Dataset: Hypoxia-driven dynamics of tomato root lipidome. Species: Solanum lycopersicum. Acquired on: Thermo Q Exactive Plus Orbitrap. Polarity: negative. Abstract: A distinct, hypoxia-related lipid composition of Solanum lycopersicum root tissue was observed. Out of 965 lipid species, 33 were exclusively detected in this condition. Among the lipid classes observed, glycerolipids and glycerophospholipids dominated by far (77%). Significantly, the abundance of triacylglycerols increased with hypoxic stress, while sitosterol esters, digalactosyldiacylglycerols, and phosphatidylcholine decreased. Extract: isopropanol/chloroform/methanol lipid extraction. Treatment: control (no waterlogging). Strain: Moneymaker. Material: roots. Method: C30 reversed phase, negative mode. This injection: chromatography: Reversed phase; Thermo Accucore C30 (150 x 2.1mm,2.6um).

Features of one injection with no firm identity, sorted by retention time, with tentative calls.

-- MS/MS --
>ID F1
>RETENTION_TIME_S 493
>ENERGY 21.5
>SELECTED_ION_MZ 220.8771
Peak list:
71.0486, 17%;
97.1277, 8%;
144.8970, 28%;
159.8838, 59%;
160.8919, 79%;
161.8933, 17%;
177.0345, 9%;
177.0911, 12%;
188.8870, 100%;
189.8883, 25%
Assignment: Likely inorganic or metal-containing ion.

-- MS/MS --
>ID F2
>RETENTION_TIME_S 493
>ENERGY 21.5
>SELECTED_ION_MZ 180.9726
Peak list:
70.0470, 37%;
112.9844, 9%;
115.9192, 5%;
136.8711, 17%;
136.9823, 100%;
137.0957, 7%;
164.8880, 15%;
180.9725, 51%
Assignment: Likely inorganic or metal-containing ion.

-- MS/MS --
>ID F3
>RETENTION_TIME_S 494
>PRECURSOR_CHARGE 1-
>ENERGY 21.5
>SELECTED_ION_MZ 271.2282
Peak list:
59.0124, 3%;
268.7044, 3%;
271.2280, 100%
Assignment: Ion formula probably C16H31O3-. A better scan would help confirm this.

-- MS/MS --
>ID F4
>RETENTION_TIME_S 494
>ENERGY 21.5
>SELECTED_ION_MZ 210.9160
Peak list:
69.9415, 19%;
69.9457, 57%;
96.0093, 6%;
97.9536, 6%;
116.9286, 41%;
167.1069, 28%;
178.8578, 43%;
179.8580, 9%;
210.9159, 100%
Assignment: Likely inorganic or metal-containing ion.

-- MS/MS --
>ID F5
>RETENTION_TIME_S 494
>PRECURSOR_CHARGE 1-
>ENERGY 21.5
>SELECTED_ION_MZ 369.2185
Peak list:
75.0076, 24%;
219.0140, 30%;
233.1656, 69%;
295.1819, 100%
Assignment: Ion formula probably C22H29N2O3-. A better scan would help confirm this.
Peak assignments: m/z 295.1819 C19H23N2O- (loss of C3H6O2) | m/z 233.1656 C14H21N2O- (loss of C8H8O2)

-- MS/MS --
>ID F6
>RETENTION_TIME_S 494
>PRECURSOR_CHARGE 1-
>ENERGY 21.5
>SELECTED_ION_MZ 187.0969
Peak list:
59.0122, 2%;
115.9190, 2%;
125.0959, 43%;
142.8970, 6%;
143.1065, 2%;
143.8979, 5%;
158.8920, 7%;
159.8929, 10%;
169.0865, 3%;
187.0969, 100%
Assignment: Likely inorganic or metal-containing ion. A better scan would help confirm this.

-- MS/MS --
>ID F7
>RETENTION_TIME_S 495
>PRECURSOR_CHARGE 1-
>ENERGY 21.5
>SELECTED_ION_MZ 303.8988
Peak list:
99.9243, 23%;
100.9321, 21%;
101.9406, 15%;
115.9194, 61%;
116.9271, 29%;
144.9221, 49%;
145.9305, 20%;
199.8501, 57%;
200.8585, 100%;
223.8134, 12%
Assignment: Likely inorganic or metal-containing ion.

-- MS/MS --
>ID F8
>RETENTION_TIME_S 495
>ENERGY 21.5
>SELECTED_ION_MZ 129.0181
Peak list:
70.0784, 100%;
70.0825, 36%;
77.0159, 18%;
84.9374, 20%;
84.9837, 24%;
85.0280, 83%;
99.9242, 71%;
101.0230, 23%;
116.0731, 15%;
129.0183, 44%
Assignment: Likely inorganic or metal-containing ion. A better scan would help confirm this. The spectrum may be mixed.
